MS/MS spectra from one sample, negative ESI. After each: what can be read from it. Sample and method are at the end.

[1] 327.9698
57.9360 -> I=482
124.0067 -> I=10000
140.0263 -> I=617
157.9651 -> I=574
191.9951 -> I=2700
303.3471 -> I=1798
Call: Formula candidates: C10H6N3O6S2-, score 0.61. The first would be C10H7N3O6S2 as [M-H]-. RT 6.2 min. Collision energy 30.

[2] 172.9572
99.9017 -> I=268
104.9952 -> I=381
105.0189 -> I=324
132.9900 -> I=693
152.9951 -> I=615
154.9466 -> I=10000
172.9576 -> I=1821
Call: Likely inorganic or metal-containing ion. A better scan would help confirm this. RT 5.9 min. Collision energy 30.

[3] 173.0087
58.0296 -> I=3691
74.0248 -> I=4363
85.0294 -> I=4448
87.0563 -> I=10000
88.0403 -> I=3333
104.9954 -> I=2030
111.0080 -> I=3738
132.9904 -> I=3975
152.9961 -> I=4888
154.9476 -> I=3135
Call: Composition C6H5O6-; not identified further. Much of the strong signal is not assigned to this ion. RT 5.7 min. Collision energy 30.

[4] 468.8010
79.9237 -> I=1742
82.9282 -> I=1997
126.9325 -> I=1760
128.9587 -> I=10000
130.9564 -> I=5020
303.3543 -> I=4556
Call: Likely inorganic or metal-containing ion. RT 5.4 min. Collision energy 30.

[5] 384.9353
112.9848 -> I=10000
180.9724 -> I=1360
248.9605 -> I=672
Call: Probably not a sample metabolite as such: salt cluster ion, C6O6F9Na2-. RT 6.1 min. Collision energy 30.

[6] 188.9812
80.9957 -> I=10000 [C2F3-]
100.9534 -> I=1534
118.9938 -> I=2026 [C4HF2O2-]
144.9910 -> I=2581 [C3HF4O2-]
188.9802 -> I=3708 [precursor]
Call: Tentatively 2,2,3,3-tetrafluorobutanedioic acid, O=C(O)C(F)(F)C(F)(F)C(=O)O (C4H2F4O4, [M-H]-). RT 5.7 min. Collision energy 30.
Ranked candidates for C4H2F4O4 [M-H]-: 2,2,3,3-tetrafluorobutanedioic acid, O=C(O)C(F)(F)C(F)(F)C(=O)O, p=66% | none of these, p=34%

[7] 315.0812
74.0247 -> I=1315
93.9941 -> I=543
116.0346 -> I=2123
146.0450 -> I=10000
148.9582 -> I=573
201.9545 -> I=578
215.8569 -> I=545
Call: Formula candidates: C12H15N2O8-, score 0.17. RT 5.3 min. Collision energy 30.

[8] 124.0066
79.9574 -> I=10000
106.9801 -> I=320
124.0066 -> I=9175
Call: Likely inorganic or metal-containing ion. RT 6.2 min. Collision energy 30.

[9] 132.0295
70.0298 -> I=1653 [C3H4NO-]
71.0138 -> I=2896 [C3H3O2-]
88.0404 -> I=10000 [C3H6NO2-]
115.0028 -> I=5000 [C4H3O4-]
132.0293 -> I=2773 [precursor]
Call: [M-H]- of C4H7NO4; probably Aspartic acid, NC(CC(=O)O)C(=O)O or a near isomer. Likely class: Carboxylic acids and derivatives. RT 5.6 min. Collision energy 30.
Ranked candidates for C4H7NO4 [M-H]-: Aspartic acid, NC(CC(=O)O)C(=O)O, p=27% | none of these, p=73%

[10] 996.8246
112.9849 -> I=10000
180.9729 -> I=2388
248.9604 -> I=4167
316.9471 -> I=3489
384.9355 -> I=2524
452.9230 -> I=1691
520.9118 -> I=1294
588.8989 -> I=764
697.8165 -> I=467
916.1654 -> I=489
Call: Probably not a sample metabolite as such: salt cluster ion, C15H11O26F6Na12-. RT 6.1 min. Collision energy 30.

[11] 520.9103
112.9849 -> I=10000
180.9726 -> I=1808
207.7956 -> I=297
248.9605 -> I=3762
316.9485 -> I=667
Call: Likely inorganic or metal-containing ion. RT 6.1 min. Collision energy 30.

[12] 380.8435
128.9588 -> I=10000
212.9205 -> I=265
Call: Likely inorganic or metal-containing ion. RT 5.4 min. Collision energy 30.

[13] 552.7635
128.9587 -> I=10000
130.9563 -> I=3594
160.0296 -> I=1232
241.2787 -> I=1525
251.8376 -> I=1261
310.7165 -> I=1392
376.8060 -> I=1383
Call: Likely inorganic or metal-containing ion. RT 5.4 min. Collision energy 30.

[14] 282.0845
130.0870 -> I=408
133.0147 -> I=850
146.0452 -> I=715
150.0413 -> I=10000 [C5H4N5O-]
282.0843 -> I=3372 [precursor]
Call: Tentatively Guanosine, Nc1nc2c(ncn2C2OC(CO)C(O)C2O)c(=O)[nH]1 (C10H13N5O5, [M-H]-). Likely class: Purine nucleosides. RT 5.3 min. Collision energy 30.
Ranked candidates for C10H13N5O5 [M-H]-: Guanosine, Nc1nc2c(ncn2C2OC(CO)C(O)C2O)c(=O)[nH]1, p=65% | Crotonoside, Nc1nc(O)nc2c1ncn2C1OC(CO)C(O)C1O, p=6% | none of these, p=29%

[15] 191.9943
79.9573 -> I=421
124.0064 -> I=10000 [C2H6NO3S-]
Call: Likely formula C2H7NO3S ([M-H+HCOONa]-, ion C3H7NNaO5S-). This ion alone may not settle the call. RT 6.2 min. Collision energy 30.

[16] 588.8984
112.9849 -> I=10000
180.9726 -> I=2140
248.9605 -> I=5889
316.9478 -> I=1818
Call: Likely inorganic or metal-containing ion. RT 6.1 min. Collision energy 30.

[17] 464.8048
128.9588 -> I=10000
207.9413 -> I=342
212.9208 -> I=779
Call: Likely inorganic or metal-containing ion. A better scan would help confirm this. RT 5.4 min. Collision energy 30.

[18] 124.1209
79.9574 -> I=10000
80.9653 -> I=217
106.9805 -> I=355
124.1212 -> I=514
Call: Likely inorganic or metal-containing ion. The spectrum may be mixed. RT 6.1 min. Collision energy 30.

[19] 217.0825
84.0454 -> I=2573 [C4H6NO-]
88.0404 -> I=2024 [C3H6NO2-]
101.0718 -> I=10000 [C4H9N2O-]
111.0559 -> I=1384 [C5H7N2O-]
127.0508 -> I=3022 [C5H7N2O2-]
128.0347 -> I=6582 [C5H6NO3-]
155.0818 -> I=3208 [C7H11N2O2-]
173.0924 -> I=2693 [C7H13N2O3-]
199.0720 -> I=7900 [C8H11N2O4-]
217.0827 -> I=9873 [precursor]
Call: Tentatively N-lactoylglutamine, CC(O)C(=O)NC(CCC(N)=O)C(=O)O (C8H14N2O5, [M-H]-). Likely class: Carboxylic acids and derivatives. RT 5.6 min. Collision energy 30.
Ranked candidates for C8H14N2O5 [M-H]-: N-lactoylglutamine, CC(O)C(=O)NC(CCC(N)=O)C(=O)O, p=69% | none of these, p=31%

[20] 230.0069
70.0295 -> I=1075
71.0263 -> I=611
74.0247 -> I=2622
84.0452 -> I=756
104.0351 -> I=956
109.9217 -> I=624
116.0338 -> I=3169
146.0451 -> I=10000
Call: Unknown. RT 5.3 min. Collision energy 30.

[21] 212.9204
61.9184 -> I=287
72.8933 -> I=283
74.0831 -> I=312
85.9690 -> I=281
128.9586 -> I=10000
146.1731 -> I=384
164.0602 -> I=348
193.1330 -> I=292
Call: Likely inorganic or metal-containing ion. RT 5.4 min. Collision energy 30.

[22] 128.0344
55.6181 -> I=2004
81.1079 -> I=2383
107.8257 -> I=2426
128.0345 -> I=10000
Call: Composition C5H6NO3-; not identified further. A better scan would help confirm this. RT 5.3 min. Collision energy 30.

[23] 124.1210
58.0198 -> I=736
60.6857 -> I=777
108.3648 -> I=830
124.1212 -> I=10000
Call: Likely inorganic or metal-containing ion. A better scan would help confirm this. RT 5.9 min. Collision energy 30.

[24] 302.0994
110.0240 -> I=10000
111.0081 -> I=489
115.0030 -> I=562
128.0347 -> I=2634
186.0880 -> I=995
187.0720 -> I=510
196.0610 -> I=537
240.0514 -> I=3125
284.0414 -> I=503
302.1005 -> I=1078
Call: Formula candidates: C11H16N3O7-, score 0.72. The first would be C11H17N3O7 as [M-H]-. If C11H16N3O7-: main product ions: 240.0514 C10H10NO6-, 196.0610 C9H10NO4-, 187.0720 C7H11N2O4-, 186.0880 C7H12N3O3-, 128.0347 C5H6NO3-, 115.0030 C4H3O4-, 111.0081 C5H3O3-, 110.0240 C5H4NO2-. The spectrum may be mixed. RT 5.6 min. Collision energy 30.

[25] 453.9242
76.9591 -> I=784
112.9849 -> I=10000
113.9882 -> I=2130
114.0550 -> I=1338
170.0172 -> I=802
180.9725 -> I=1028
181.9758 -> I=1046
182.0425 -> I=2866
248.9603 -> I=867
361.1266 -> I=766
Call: Likely inorganic or metal-containing ion. RT 6.1 min. Collision energy 30.

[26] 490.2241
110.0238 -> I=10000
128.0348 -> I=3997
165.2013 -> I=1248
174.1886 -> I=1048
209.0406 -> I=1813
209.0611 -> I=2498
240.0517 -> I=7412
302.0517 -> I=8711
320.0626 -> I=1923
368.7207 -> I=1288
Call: Formula candidates: C22H36NO11-, score 0.34. RT 5.6 min. Collision energy 30.

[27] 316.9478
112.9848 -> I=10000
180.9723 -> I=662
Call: Probably not a sample metabolite as such: salt cluster ion, C5HO6F6Na2-. RT 6.1 min. Collision energy 30.

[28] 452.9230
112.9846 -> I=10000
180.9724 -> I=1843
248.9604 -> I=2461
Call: Likely inorganic or metal-containing ion. RT 6.2 min. Collision energy 30.

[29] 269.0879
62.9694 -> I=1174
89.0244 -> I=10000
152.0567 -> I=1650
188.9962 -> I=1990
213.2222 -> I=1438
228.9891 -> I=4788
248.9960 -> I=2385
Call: Ion formula probably C9H17O9-. RT 5.8 min. Collision energy 30.

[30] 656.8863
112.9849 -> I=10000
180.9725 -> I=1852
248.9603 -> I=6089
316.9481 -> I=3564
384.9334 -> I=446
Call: Likely inorganic or metal-containing ion. RT 6.1 min. Collision energy 30.

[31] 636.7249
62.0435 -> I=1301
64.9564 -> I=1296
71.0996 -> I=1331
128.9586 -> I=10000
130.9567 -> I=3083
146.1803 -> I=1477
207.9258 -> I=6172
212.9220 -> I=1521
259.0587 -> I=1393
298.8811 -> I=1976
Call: Likely inorganic or metal-containing ion. RT 5.4 min. Collision energy 30.

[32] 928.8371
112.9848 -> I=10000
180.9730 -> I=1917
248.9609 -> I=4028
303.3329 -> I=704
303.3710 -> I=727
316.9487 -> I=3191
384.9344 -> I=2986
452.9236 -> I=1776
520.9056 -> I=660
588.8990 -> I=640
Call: Probably not a sample metabolite as such: salt cluster ion, C14H10O24F6Na11-. RT 6.2 min. Collision energy 30.

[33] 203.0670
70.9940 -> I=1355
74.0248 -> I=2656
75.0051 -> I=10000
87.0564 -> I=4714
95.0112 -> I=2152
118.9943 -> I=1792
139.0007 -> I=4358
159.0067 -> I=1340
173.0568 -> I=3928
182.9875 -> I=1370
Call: Composition C7H11N2O5-; not identified further. Much of the strong signal is not assigned to this ion. The spectrum may be mixed. RT 5.6 min. Collision energy 30.

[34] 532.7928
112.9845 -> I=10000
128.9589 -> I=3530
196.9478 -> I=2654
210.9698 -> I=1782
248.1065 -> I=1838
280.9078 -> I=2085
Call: Likely inorganic or metal-containing ion. RT 5.5 min. Collision energy 30.

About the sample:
Acquired on: Thermo Q Exactive HF hybrid Orbitrap
Run type: pooled QC
Sample metadata: chromatography: HILIC; XBridge BEH Amide (100 x 2.1mm,2.5um); material: HEK cells
Study: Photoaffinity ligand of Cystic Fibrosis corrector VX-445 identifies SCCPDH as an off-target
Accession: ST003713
